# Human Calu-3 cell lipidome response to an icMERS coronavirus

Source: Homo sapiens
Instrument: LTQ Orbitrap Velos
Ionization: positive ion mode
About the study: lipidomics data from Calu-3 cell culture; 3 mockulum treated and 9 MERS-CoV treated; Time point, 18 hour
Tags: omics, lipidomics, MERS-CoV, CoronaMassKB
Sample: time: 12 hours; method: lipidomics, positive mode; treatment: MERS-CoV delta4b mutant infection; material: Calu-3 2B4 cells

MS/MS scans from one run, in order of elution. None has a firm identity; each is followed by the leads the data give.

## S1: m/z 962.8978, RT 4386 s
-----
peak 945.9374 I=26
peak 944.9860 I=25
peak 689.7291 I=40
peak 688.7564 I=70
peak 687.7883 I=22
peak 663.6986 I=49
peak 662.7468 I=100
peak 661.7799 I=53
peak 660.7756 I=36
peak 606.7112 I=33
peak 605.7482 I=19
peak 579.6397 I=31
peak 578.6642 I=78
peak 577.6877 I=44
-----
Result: Ion formula probably C61H118NO6+. The selected precursor is its M+2 isotope peak.

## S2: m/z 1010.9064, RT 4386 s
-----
peak 993.9706 I=74
peak 975.9985 I=4
peak 737.7545 I=14 C52H97O+
peak 711.7362 I=10 C50H95O+
peak 709.7185 I=19
peak 689.7760 I=100
peak 663.7946 I=24
peak 661.7833 I=2
peak 653.6913 I=8
peak 627.6437 I=10 C44H83O+
peak 625.6480 I=21 C41H85O3+
peak 313.2901 I=4 C23H37+
peak 287.2476 I=7
peak 269.2250 I=3
-----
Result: Ion formula probably C65H120NO6+. Confidence 0.75.

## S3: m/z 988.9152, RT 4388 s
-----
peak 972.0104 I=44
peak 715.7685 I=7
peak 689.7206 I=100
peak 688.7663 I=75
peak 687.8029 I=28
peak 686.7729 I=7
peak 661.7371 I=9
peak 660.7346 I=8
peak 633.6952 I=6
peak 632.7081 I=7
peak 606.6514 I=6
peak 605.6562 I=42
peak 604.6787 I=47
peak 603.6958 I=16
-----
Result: Ion formula probably C63H120NO6+. The selected precursor is its M+2 isotope peak.
